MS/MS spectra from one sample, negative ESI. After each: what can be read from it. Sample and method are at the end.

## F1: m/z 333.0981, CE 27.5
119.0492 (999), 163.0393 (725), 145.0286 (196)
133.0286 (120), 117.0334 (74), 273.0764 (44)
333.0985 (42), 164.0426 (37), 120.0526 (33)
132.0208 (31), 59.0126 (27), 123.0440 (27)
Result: Ion formula C17H17O7-; adduct and structure open.

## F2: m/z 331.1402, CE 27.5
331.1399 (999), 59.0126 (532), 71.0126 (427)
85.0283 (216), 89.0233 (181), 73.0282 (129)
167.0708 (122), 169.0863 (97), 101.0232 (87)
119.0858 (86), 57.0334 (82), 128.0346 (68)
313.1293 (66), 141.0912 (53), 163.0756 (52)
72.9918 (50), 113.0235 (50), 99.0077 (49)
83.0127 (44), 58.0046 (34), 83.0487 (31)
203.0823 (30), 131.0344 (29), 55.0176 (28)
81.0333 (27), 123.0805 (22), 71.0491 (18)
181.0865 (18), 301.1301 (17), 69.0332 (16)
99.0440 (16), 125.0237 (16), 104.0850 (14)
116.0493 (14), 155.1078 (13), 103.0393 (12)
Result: Ion formula probably C15H23O8-. The call may need more than this one scan.

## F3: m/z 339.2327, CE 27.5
163.1121 (999) C11H15O- (C12H16O lost), 339.2328 (577) C23H31O2- precursor, 164.1152 (51)
Result: Tentatively 2,2`-Methylenebis(6-tert-butyl-p-cresol), Cc1cc(Cc2cc(C)cc(C(C)(C)C)c2O)c(O)c(C(C)(C)C)c1 or a related isomer (C23H32O2, [M-H]-). Class: Benzene and substituted derivatives.
Ranked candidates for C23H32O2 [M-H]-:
48% 2,2`-Methylenebis(6-tert-butyl-p-cresol), Cc1cc(Cc2cc(C)cc(C(C)(C)C)c2O)c(O)c(C(C)(C)C)c1
4% Cc1ccc(Cc2ccc(C)c(C(C)(C)C)c2O)c(O)c1C(C)(C)C
3% 2-[(2-hydroxy-5-pentylphenyl)methyl]-4-pentylphenol, CCCCCc1ccc(O)c(Cc2cc(CCCCC)ccc2O)c1
45% not listed

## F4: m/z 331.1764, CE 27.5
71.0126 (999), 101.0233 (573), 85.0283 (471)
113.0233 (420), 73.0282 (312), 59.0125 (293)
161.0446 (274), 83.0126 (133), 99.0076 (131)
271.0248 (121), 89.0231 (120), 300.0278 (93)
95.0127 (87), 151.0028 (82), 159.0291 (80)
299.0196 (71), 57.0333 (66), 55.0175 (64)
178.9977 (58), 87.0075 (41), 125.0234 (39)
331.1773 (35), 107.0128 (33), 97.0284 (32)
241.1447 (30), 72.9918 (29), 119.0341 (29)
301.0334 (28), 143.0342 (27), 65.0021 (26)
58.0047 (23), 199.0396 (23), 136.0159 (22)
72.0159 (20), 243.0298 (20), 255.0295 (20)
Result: Ion formula probably C16H27O7-. The call may need more than this one scan.

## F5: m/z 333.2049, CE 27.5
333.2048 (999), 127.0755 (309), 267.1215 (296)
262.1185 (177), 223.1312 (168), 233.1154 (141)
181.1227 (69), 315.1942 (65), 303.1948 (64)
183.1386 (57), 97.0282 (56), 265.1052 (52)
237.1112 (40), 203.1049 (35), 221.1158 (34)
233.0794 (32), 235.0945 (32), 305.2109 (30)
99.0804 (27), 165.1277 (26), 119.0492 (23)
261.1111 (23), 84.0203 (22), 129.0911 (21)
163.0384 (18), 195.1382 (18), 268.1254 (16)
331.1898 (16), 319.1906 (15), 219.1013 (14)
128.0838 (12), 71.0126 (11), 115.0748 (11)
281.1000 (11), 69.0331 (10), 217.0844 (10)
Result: Neutral losses: H2O to 315.1942, CH2O to 303.1948.

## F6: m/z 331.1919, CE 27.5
269.1912 (999) C19H25O- (CH2O3 lost), 123.0806 (993), 331.1916 (571) C20H27O4- precursor
136.0523 (427) C8H8O2-•, 301.1810 (397) C19H25O3- (CH2O lost), 283.1707 (381) C19H23O2- (CH4O2 lost)
147.0441 (363), 295.1703 (330) C20H23O2- (2 H2O lost), 122.0363 (313)
148.0521 (296), 137.0238 (289) C7H5O3- (C13H22O lost), 285.1852 (274)
251.1802 (264) C19H23- (CH4O4 lost), 133.0648 (239), 119.0494 (237) C8H7O-
267.1747 (230) C19H23O- (CH2O2 + H2O lost), 93.0333 (221), 109.0285 (203)
313.1815 (197) C20H25O3- (H2O lost), 257.1910 (176) C18H25O- (C2H2O3 lost), 117.0338 (175) C8H5O-
159.0808 (175) C11H11O- (C9H16O3 lost), 83.0490 (167), 121.0285 (166)
91.0178 (145), 81.0334 (144), 130.0413 (139)
255.1749 (136) C18H23O- (C2H4O3 lost), 131.0493 (126), 270.1948 (123)
164.0470 (122) C9H8O3-•, 231.1389 (122) C15H19O2- (C5H8O2 lost), 121.0652 (121) C8H9O-
137.0964 (120) C9H13O- (C11H14O3 lost), 95.0492 (115), 147.0800 (115)
Result: Ion formula probably C20H27O4-.

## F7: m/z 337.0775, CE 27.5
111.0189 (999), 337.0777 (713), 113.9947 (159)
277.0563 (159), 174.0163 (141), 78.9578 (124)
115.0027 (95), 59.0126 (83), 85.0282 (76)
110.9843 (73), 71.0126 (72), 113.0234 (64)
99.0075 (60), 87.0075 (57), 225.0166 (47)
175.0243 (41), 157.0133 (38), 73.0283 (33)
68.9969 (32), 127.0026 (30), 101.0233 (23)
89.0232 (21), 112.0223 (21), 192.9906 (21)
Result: Ion formula C12H17O11-; adduct and structure open.

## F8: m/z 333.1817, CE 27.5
116.0495 (999), 242.1181 (947) C15H16NO2- (C3H9NO2 lost), 58.0285 (943)
171.1132 (516) C8H15N2O2- (C10H10O2 lost), 301.1558 (515) C17H21N2O3- (CH4O lost), 257.1655 (503) C16H21N2O- (C2H4O3 lost)
129.1023 (339), 123.0918 (320), 259.1454 (257) C15H19N2O2- (C3H6O2 lost)
118.0651 (192), 174.0554 (189) C10H8NO2- (C8H17NO2 lost), 139.0869 (147) C7H11N2O- (C11H14O3 lost)
215.1554 (140) C14H19N2- (C4H6O4 lost), 119.0492 (136), 59.0123 (99)
163.0388 (98), 210.1010 (95), 291.1707 (79) C16H23N2O3- (C2H2O lost)
231.1501 (78) C14H19N2O- (C4H6O3 lost), 107.0492 (76), 198.1279 (71)
126.0915 (65), 243.1224 (64), 140.1068 (59)
172.0760 (59) C11H10NO- (C7H15NO3 lost), 52.0179 (43), 137.1077 (43) C8H13N2- (C10H12O4 lost)
146.0606 (43) C9H8NO- (C9H17NO3 lost), 117.0533 (41), 216.1390 (40) C14H18NO- (C4H7NO3 lost)
128.0493 (39), 258.1692 (39), 153.1028 (37)
185.0922 (36), 245.1901 (35), 82.0647 (31)
Result: Ion formula C18H25N2O4-; adduct and structure open.

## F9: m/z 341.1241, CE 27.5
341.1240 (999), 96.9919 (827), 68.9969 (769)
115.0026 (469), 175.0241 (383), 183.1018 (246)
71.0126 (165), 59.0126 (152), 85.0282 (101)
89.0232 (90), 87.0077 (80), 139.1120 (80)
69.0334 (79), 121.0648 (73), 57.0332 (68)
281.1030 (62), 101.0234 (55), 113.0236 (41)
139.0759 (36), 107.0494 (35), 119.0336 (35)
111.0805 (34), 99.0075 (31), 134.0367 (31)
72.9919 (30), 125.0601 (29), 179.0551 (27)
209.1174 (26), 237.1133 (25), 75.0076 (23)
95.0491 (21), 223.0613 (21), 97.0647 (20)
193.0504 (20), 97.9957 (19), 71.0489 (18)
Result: C16H21O8-; most likely C16H22O8 as [M-H]-. No structure assigned.

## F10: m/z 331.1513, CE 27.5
131.0453 (999) C4H7N2O3-, 114.0187 (486), 113.0346 (456)
168.0058 (175) C7H4O5-•, 70.0286 (140), 125.0236 (114) C6H5O3-
199.0971 (110) C10H15O4- (C4H8N2O3 lost), 216.1239 (85) C10H18NO4- (C4H5NO3 lost), 95.0240 (84)
331.1497 (73) C14H23N2O7- precursor, 111.0441 (59), 124.0156 (56)
198.1129 (52) C10H16NO3- (C4H7NO4 lost), 186.1130 (51) C9H16NO3- (C5H7NO4 lost), 169.0131 (43)
58.0285 (27), 71.0124 (26), 72.0080 (25)
69.0333 (24), 151.0030 (24), 111.0191 (22)
71.0240 (21)
Result: Ion formula probably C14H23N2O7-.
Ranked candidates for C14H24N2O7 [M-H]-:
8% NC(=O)CC(NC(=O)CC(O)CCCCCCC(=O)O)C(=O)O (in silico)
3% NC(=O)CC(NC(=O)C(O)CCCCCCCC(=O)O)C(=O)O (in silico)
89% not listed

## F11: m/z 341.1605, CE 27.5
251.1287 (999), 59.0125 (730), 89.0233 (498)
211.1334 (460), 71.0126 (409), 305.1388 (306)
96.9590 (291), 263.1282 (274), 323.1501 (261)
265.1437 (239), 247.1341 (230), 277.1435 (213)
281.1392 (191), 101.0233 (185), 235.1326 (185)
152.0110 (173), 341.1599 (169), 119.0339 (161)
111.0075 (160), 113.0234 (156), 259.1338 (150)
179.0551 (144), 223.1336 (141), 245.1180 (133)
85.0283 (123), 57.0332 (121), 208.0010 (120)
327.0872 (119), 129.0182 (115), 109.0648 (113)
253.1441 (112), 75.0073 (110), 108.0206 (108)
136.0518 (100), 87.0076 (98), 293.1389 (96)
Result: Ion formula C17H25O7-; adduct and structure open.

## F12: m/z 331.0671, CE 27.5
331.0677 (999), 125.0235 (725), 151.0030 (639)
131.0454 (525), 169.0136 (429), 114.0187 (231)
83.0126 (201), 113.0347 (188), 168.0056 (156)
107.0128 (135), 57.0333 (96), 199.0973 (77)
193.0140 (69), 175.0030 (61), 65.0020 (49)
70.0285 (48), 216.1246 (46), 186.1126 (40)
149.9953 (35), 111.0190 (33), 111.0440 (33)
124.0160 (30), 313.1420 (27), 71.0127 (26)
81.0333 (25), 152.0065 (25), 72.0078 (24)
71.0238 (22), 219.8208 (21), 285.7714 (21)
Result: Neutral losses: C6H10O5 to 169.0136, C6H12O6 to 151.0030.

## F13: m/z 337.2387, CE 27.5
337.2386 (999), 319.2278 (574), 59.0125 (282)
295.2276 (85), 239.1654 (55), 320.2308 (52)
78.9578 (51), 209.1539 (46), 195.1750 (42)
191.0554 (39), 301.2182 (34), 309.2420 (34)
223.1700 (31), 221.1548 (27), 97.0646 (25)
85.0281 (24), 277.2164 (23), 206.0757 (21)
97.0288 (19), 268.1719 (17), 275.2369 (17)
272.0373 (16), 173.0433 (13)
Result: Neutral losses: H2O to 319.2278, C2H2O to 295.2276.

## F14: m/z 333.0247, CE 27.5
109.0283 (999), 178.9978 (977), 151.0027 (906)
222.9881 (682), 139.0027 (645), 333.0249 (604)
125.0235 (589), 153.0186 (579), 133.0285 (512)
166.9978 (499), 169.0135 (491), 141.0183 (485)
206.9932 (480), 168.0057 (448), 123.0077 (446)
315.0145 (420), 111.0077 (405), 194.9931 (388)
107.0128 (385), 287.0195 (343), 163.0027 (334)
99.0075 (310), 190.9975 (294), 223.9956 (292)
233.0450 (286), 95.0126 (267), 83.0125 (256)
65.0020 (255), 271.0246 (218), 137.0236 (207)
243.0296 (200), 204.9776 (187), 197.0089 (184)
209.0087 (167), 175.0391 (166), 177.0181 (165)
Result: Ion formula C15H9O9-; adduct and structure open.

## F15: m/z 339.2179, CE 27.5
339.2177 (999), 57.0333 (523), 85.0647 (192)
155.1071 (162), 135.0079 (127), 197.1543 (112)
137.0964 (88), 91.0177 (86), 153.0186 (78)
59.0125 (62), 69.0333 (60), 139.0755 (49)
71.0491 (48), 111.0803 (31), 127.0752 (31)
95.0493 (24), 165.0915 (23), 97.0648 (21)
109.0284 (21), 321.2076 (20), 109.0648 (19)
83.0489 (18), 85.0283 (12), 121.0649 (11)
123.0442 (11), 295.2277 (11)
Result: Ion formula probably C19H31O5-.

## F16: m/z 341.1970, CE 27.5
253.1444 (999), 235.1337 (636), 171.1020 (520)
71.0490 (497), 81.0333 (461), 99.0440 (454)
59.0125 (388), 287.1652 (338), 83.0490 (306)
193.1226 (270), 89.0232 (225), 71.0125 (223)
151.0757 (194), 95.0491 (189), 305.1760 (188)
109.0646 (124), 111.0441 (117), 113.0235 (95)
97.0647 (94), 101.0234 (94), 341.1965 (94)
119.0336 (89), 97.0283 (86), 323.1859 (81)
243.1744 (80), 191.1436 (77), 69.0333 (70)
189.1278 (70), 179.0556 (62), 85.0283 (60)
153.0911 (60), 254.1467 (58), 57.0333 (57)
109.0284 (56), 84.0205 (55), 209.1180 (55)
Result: Neutral losses: 2 H2O to 305.1760, 3 H2O to 287.1652.

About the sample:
Organism listed for the study: Albizia julibrissin
MS platform: Q Exactive
Dataset: Reference metabolome of Albizia julibrissin, several tissues, redundant spectra removed
